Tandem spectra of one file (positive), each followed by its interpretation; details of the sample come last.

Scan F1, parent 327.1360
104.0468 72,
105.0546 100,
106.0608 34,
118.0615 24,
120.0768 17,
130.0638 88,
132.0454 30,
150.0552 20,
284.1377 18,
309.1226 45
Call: Ion formula probably C18H19N2O4+. (p = 0.65). Eluted at 563 s.
Peaks: m/z 309.1226 C18H17N2O3+ (H2O lost) | m/z 150.0552 C8H8NO2+ | m/z 132.0454 C8H6NO+ | m/z 130.0638 C9H8N+ | m/z 105.0546 C4H9O3+

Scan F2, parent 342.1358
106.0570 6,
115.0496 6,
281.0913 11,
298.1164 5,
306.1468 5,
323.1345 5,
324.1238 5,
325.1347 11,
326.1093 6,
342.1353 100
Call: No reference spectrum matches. Formula: undetermined. Mass differences fit H2O to 324.1238. Eluted at 565 s.

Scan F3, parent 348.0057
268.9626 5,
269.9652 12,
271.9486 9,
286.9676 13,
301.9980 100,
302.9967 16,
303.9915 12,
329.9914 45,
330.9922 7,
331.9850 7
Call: Ion formula probably C12H14NO5S3+. (p = 0.74). Eluted at 581 s.
Peaks: m/z 329.9914 C12H12NO4S3+ (H2O lost) | m/z 301.9980 C11H12NO3S3+ (CH2O2 lost) | m/z 271.9486 C9H6NO3S3+ (C3H8O2 lost) | m/z 268.9626 C7H9O5S3+ (C5H5N lost)

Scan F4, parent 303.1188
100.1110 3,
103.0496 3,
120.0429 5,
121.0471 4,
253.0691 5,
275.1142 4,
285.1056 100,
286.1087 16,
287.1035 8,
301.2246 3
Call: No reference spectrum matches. Formula: undetermined. Mass differences fit H2O to 285.1056. Eluted at 604 s.

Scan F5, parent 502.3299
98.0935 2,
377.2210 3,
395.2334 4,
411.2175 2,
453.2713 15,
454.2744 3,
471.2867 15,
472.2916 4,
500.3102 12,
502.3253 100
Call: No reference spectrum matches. Candidate ion formulas, none certain: C28H44N3O5+ 0.10. Mass differences fit CH5N to 471.2867. Eluted at 546 s.

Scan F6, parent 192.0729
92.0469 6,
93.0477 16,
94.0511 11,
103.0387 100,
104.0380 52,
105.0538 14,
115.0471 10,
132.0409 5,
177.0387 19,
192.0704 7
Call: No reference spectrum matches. Formula: undetermined. Eluted at 570 s.

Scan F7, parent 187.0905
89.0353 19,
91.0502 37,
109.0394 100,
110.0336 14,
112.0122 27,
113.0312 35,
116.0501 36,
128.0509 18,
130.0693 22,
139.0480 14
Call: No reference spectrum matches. Formula: undetermined. Eluted at 576 s.

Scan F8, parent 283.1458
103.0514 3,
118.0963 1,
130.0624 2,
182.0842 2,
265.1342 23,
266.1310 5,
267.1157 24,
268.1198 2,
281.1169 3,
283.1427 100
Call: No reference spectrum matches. Formula: undetermined. Mass differences fit H2O to 265.1342. Fragments with one fitting formula: 118.0963 C4H12N3O+. Eluted at 539 s.

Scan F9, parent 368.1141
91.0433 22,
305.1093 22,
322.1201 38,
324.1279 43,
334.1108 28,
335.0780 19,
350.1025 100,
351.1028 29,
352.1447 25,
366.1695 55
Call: Ion formula probably C20H18NO6+. Eluted at 614 s.

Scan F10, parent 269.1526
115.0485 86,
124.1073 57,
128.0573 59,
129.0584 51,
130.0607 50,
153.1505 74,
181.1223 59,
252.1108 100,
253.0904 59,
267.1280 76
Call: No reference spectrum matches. Formula: undetermined. Eluted at 578 s.

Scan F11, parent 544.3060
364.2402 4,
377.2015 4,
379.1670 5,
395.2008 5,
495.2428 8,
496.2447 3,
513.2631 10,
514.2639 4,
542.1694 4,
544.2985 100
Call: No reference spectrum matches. Formula: undetermined. Mass differences fit CH5N to 513.2631, C6H12O6 to 364.2402. Eluted at 556 s.

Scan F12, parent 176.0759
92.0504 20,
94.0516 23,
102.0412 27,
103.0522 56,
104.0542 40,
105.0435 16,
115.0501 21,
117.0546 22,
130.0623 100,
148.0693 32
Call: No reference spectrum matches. Formula: undetermined. Eluted at 602 s.

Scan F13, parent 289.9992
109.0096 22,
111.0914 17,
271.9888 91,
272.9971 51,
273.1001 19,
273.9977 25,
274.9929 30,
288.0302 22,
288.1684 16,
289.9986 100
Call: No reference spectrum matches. Formula: undetermined. Mass differences fit H2O to 271.9888. Eluted at 549 s.

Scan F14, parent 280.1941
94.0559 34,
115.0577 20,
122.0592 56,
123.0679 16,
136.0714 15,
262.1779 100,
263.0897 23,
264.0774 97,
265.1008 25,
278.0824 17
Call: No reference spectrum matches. Formula: undetermined. Eluted at 585 s.

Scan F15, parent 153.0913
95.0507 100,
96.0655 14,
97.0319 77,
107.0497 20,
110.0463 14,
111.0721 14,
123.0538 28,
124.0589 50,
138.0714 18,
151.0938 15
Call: Likely formula C9H12O2 ([M+H]+, ion C9H13O2+). Much of the strong signal is not assigned to this ion. Eluted at 522 s.

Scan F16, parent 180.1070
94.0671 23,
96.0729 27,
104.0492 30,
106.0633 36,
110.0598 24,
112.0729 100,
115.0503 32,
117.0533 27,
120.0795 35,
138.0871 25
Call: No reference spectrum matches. Formula: undetermined. Eluted at 525 s.

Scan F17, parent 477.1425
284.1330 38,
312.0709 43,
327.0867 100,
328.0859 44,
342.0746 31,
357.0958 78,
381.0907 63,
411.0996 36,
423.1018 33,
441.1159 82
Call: Likely formula C23H24O11 ([M+H]+, ion C23H25O11+). Likely class: Flavonoids. (p = 0.83). Eluted at 523 s.
Peaks: m/z 441.1159 C23H21O9+ (2 H2O lost) | m/z 357.0958 C19H17O7+ | m/z 327.0867 C18H15O6+

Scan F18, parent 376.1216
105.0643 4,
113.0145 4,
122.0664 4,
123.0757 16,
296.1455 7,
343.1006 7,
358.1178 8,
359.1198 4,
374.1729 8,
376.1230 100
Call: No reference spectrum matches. Formula: undetermined. Eluted at 615 s.

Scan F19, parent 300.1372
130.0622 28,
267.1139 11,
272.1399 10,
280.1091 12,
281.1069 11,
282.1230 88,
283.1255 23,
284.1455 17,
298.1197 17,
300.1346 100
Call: Likely formula C16H17N3O3 ([M+H]+, ion C16H18N3O3+). A better scan would help confirm this. (p = 0.80). Eluted at 521 s.
Ranked candidates for C16H17N3O3 [M+H]+: O=C1C2CC3(O)c4ccccc4NC3N2C(=O)C2CCCN12 (18%) | O=C1NC(CC23OC2Nc2ccccc23)C(=O)N2CCCC12 (in silico) (5%) | CC12CCC(=O)N1C(Cc1c[nH]c3ccccc13)C(=O)N2O (3%) | not listed (74%)
Peaks: m/z 300.1346 C16H18N3O3+ precursor | m/z 282.1230 C16H16N3O2+ (H2O lost) | m/z 272.1399 C15H18N3O2+ (CO lost) | m/z 130.0622 C4H8N3O2+

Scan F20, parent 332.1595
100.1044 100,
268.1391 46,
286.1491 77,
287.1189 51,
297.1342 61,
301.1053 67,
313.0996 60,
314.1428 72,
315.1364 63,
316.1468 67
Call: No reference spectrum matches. Formula: undetermined. Eluted at 568 s.

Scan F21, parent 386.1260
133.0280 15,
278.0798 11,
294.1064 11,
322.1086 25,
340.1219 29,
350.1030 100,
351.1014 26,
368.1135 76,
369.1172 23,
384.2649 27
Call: Likely formula C20H19NO7 ([M+H]+, ion C20H20NO7+). (p = 0.82). Eluted at 618 s.
Peaks: m/z 368.1135 C20H18NO6+ (H2O lost) | m/z 350.1030 C20H16NO5+ (2 H2O lost) | m/z 322.1086 C19H16NO4+ (CH2O2 + H2O lost) | m/z 278.0798 C17H12NO3+ | m/z 133.0280 C8H5O2+

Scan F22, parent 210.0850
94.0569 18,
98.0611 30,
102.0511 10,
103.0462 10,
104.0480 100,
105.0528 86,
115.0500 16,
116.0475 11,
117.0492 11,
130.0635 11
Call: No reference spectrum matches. Formula: undetermined. Eluted at 561 s.

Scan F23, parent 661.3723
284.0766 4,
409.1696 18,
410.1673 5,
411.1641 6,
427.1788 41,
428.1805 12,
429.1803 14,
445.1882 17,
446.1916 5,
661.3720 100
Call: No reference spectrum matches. Candidate ion formulas, none certain: C35H53N2O10+ 0.18. Eluted at 546 s.

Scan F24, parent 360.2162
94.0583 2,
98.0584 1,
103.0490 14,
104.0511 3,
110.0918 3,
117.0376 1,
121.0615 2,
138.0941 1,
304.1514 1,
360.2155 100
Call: Ion formula probably C19H31NNaO4+. Eluted at 552 s.

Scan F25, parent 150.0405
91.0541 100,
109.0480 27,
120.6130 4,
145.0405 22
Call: Ion formula probably C4H8NO5+. Much of the strong signal is not assigned to this ion. Eluted at 585 s.

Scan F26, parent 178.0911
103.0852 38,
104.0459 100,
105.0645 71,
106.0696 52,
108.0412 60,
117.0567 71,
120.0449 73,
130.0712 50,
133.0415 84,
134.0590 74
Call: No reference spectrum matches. Formula: undetermined. Fragments with one fitting formula: 105.0645 C3H9N2O2+. Eluted at 555 s.

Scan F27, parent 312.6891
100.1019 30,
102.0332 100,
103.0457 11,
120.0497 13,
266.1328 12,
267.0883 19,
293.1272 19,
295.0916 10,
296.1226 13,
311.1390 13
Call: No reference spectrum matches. Formula: undetermined. Eluted at 588 s.

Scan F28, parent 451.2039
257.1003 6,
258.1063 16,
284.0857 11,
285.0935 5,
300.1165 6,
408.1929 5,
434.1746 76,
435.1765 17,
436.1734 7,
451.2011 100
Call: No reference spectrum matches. Candidate ion formulas, none certain: C21H28FN4O6+ 0.13. Mass differences fit NH3 to 434.1746. Eluted at 619 s.

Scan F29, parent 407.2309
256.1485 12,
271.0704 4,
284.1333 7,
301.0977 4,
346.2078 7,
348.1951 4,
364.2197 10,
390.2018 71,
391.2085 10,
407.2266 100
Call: Ion formula probably C20H31N4O5+. (p = 0.66). Eluted at 518 s.
Peaks: m/z 407.2266 C20H31N4O5+ precursor | m/z 390.2018 C20H28N3O5+ (NH3 lost) | m/z 348.1951 C18H26N3O4+ (C2H5NO lost)

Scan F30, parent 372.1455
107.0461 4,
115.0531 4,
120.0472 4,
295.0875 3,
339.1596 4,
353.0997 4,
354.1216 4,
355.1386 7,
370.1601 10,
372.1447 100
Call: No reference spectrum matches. Formula: undetermined. Eluted at 547 s.

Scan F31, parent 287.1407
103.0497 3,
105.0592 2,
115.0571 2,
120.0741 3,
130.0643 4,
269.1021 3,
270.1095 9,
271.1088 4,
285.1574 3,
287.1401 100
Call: Likely formula C16H18N2O3 ([M+H]+, ion C16H19N2O3+). Eluted at 610 s.

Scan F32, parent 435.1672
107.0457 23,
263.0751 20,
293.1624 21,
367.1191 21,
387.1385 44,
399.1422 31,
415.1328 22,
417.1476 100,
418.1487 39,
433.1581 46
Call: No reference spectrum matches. Formula: undetermined. Mass differences fit 2 H2O to 399.1422. Eluted at 615 s.

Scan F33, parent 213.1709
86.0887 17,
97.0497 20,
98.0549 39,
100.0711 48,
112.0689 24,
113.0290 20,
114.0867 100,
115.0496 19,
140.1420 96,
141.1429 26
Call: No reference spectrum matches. Formula: undetermined. Fragments with one fitting formula: 140.1420 C9H18N+, 97.0497 C3H5N4+. Eluted at 558 s.

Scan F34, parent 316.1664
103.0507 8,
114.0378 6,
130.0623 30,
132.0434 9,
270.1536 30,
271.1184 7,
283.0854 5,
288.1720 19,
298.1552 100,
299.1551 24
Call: Likely formula C17H21N3O3 ([M+H]+, ion C17H22N3O3+). (p = 0.89). Eluted at 569 s.
Ranked candidates for C17H21N3O3 [M+H]+: CC(C)CC1NC(=O)C2CC3(O)c4ccccc4NC3N2C1=O (17%) | CC(C)CC1NC(=O)C(Cc2cn(O)c3ccccc23)NC1=O (7%) | CC(C)CC1NC(=O)C(C(O)c2c[nH]c3ccccc23)NC1=O (4%) | not listed (72%)
Peaks: m/z 298.1552 C17H20N3O2+ (H2O lost) | m/z 288.1720 C16H22N3O2+ (CO lost) | m/z 132.0434 C8H6NO+ | m/z 130.0623 C4H8N3O2+ | m/z 103.0507 C3H7N2O2+

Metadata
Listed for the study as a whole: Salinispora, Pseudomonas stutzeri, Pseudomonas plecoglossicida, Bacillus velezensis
Acquired on: micrOTOF-Q II
Preparation in this study: Cultivation in A1 liquid medium, ethyl acetate extraction, LC-MS on micrOTOF-Q II.
Study design: Marine bacterial isolates were grown in A1 liquid medium and extracted with ethyl acetate for molecular networking. The runs cover different isolates plus a medium control.
Sample: extract: ethyl acetate; material: culture extract; medium: A1 liquid medium
Study: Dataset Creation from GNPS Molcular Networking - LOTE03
